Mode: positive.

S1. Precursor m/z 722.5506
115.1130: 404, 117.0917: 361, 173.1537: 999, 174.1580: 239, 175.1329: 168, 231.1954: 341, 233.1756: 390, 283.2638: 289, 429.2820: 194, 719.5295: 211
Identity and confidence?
Fragments with one fitting formula: 117.0917 C6H13O2+. No formula scored well. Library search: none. Eluted at 9.1 min.

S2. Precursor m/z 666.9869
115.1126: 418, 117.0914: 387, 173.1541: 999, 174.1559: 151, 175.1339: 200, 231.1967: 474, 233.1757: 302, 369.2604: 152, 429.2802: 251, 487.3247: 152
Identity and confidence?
Fragments with one fitting formula: 173.1541 C10H21O2+, 117.0914 C6H13O2+, 115.1126 C7H15O+. No formula scored well. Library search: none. Eluted at 8.8 min.

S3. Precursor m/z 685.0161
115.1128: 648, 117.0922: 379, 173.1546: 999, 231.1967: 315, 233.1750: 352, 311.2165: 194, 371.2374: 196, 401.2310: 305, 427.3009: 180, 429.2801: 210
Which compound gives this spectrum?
Fragments with one fitting formula: 173.1546 C10H21O2+, 115.1128 C7H15O+. No formula scored well. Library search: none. Eluted at 9.0 min.

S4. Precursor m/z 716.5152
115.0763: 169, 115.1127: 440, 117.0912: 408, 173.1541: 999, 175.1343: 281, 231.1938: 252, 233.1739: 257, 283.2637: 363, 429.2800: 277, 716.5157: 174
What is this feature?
Fragments with one fitting formula: 173.1541 C10H21O2+, 115.1127 C7H15O+, 115.0763 C6H11O2+. No formula scored well. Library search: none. Eluted at 9.2 min.

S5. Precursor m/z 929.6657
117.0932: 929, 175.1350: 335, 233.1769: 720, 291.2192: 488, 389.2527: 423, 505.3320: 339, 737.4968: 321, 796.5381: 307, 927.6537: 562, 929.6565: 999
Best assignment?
No formula scored well. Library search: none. Eluted at 9.2 min.

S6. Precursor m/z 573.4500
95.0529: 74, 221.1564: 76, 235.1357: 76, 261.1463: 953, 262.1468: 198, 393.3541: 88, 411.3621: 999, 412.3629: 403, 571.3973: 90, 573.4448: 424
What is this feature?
Tentative composition C36H61O5+. This scan alone may not settle the call. Eluted at 9.2 min.

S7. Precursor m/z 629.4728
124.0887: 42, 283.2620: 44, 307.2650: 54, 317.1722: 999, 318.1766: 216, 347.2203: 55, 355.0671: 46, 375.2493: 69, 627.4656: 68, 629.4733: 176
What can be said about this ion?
Tentative composition C37H66NaO6+. Another ion of the same compound would help confirm this. Estimated probability 0.52. Eluted at 9.4 min.

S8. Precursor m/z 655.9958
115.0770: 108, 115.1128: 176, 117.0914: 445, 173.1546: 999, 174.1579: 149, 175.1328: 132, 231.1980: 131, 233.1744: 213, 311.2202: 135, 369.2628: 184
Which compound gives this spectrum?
Fragments with one fitting formula: 173.1546 C10H21O2+, 117.0914 C6H13O2+, 115.1128 C7H15O+. No formula scored well. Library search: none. Eluted at 8.8 min.

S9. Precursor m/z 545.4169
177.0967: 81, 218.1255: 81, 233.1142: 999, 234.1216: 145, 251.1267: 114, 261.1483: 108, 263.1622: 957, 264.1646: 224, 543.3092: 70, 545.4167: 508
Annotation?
Tentative composition C34H57O5+. This scan alone may not settle the call. Eluted at 9.1 min.

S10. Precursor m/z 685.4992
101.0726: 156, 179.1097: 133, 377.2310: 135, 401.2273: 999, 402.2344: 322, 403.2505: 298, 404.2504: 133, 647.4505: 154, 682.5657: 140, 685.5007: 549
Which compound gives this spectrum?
No formula scored well. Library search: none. Eluted at 9.5 min.

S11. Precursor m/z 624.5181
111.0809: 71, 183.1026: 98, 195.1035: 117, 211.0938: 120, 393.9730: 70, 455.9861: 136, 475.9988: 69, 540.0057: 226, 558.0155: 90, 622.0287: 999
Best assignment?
Tentative composition C37H70NO6+. This scan alone may not settle the call. Much of the strong signal is not assigned to this ion. Eluted at 9.5 min.

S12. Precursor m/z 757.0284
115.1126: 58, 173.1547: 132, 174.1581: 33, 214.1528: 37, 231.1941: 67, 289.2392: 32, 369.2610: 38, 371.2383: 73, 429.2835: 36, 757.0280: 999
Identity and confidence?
Fragments with one fitting formula: 173.1547 C10H21O2+, 115.1126 C7H15O+. No formula scored well. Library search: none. Eluted at 9.3 min.

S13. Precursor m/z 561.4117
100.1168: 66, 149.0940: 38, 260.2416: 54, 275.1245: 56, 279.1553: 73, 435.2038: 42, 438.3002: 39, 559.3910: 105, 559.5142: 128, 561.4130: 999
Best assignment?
Tentative composition C32H58NaO6+. Another ion of the same compound would help confirm this. Eluted at 8.9 min.

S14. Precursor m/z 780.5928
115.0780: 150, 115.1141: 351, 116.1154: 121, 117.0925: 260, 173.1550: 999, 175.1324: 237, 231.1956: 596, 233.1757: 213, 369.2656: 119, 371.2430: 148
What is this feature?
No formula scored well. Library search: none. Eluted at 9.4 min.

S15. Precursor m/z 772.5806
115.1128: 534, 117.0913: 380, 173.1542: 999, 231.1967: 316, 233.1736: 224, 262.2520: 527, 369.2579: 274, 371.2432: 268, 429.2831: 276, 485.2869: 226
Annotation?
Fragments with one fitting formula: 173.1542 C10H21O2+, 117.0913 C6H13O2+, 115.1128 C7H15O+. No formula scored well. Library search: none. Eluted at 9.5 min.

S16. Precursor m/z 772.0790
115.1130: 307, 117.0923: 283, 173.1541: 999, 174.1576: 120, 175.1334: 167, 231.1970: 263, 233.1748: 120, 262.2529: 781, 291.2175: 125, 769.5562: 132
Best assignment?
Fragments with one fitting formula: 173.1541 C10H21O2+. No formula scored well. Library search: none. Eluted at 9.5 min.

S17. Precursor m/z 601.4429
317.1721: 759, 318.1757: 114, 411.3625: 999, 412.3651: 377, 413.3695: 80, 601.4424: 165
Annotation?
Tentative composition C37H61O6+. This scan alone may not settle the call. Eluted at 9.1 min.

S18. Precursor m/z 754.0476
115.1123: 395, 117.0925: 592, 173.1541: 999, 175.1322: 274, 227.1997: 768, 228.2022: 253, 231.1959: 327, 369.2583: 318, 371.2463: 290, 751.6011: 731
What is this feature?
Fragments with one fitting formula: 173.1541 C10H21O2+, 115.1123 C7H15O+. No formula scored well. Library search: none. Eluted at 9.2 min.

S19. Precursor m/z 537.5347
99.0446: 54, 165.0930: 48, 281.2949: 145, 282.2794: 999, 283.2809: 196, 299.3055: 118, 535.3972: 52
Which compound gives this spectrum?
[M+H]+ of C34H68N2O2; a weak lead is N-[2-(hexadecanoylamino)ethyl]hexadecanamide, CCCCCCCCCCCCCCCC(=O)NCCNC(=O)CCCCCCCCCCCCCCC or something close to it. Likely class: Fatty Acyls. Estimated probability 0.66. Eluted at 8.7 min.
Structure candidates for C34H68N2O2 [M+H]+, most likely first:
  0.66 N-[2-(hexadecanoylamino)ethyl]hexadecanamide, CCCCCCCCCCCCCCCC(=O)NCCNC(=O)CCCCCCCCCCCCCCC
  0.34 something else

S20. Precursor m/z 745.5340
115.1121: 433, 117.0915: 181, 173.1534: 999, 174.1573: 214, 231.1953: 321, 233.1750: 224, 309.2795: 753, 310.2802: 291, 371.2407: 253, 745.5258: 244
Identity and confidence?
Fragments with one fitting formula: 117.0915 C6H13O2+, 115.1121 C7H15O+. No formula scored well. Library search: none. Eluted at 9.3 min.

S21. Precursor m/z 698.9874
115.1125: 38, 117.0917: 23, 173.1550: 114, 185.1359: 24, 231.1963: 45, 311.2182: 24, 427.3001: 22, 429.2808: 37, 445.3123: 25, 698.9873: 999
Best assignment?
Fragments with one fitting formula: 117.0917 C6H13O2+, 115.1125 C7H15O+. No formula scored well. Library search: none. Eluted at 8.9 min.

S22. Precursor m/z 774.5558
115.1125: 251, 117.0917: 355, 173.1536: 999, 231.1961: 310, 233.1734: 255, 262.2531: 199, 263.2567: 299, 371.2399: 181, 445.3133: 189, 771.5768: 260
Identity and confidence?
Fragments with one fitting formula: 117.0917 C6H13O2+, 115.1125 C7H15O+. No formula scored well. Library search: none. Eluted at 9.5 min.

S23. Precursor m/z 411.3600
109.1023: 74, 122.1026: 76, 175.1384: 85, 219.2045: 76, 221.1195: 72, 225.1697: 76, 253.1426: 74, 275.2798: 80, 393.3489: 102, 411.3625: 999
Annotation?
Losses from the precursor: H2O to 393.3489. Tentative composition C29H47O+. This scan alone may not settle the call. Eluted at 9.1 min.

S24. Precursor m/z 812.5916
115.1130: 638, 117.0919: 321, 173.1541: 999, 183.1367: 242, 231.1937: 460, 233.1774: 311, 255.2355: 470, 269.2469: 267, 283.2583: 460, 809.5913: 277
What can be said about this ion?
Fragments with one fitting formula: 117.0919 C6H13O2+. No formula scored well. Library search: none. Eluted at 9.6 min.

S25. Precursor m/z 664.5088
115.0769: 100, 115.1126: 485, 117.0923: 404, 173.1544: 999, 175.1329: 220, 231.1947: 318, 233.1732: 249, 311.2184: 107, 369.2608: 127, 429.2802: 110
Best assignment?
Fragments with one fitting formula: 173.1544 C10H21O2+, 115.1126 C7H15O+. No formula scored well. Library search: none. Eluted at 8.8 min.

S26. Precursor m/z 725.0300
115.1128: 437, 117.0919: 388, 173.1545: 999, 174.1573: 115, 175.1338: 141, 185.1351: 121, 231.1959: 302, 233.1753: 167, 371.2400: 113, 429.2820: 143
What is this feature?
Fragments with one fitting formula: 173.1545 C10H21O2+, 117.0919 C6H13O2+, 115.1128 C7H15O+. No formula scored well. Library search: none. Eluted at 9.2 min.

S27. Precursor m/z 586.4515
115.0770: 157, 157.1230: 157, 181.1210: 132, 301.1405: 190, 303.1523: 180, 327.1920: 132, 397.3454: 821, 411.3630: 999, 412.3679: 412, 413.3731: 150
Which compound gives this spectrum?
Fragments with one fitting formula: 157.1230 C9H17O2+. No formula scored well. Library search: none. Eluted at 8.9 min.

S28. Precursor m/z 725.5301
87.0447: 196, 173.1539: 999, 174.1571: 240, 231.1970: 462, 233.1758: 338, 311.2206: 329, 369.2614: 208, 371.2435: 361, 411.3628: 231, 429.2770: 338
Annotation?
Fragments with one fitting formula: 87.0447 C4H7O2+. No formula scored well. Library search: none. Eluted at 9.1 min.

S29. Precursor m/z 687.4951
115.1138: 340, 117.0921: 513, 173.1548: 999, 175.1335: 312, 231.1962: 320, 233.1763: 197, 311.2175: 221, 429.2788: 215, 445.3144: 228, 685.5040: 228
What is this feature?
Fragments with one fitting formula: 117.0921 C6H13O2+. No formula scored well. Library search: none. Eluted at 9.0 min.

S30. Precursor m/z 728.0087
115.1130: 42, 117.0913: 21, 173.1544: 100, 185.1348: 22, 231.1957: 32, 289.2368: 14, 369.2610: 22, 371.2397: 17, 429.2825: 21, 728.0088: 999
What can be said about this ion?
Fragments with one fitting formula: 173.1544 C10H21O2+, 117.0913 C6H13O2+. No formula scored well. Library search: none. Eluted at 9.1 min.

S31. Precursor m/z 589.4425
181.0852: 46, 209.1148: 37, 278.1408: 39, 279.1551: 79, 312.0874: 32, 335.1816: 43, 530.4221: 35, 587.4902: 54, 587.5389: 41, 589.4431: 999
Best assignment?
Tentative composition C36H61O6+. This scan alone may not settle the call. Eluted at 9.3 min.

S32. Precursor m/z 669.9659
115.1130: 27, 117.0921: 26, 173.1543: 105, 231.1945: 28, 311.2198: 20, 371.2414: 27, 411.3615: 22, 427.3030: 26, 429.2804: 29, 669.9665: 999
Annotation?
Fragments with one fitting formula: 173.1543 C10H21O2+, 117.0921 C6H13O2+. No formula scored well. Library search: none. Eluted at 8.8 min.

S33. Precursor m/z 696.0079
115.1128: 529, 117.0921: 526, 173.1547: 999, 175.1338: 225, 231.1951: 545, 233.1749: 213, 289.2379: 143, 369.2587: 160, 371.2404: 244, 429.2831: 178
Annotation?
Fragments with one fitting formula: 173.1547 C10H21O2+, 117.0921 C6H13O2+, 115.1128 C7H15O+. No formula scored well. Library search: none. Eluted at 8.9 min.

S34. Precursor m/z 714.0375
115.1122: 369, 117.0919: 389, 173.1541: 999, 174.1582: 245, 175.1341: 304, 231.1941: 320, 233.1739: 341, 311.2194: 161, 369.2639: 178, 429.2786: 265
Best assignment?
Fragments with one fitting formula: 173.1541 C10H21O2+, 117.0919 C6H13O2+, 115.1122 C7H15O+. No formula scored well. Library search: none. Eluted at 9.1 min.

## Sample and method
Sample origin: Homo sapiens
Instrument: maXis
Extract: methanol 100%
Method: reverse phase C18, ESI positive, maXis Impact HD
Material: face skin swab
Time: clinic visit
Treatment: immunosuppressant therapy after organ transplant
Clinical group: transplant recipients, chronic illness
Side: Left
Study: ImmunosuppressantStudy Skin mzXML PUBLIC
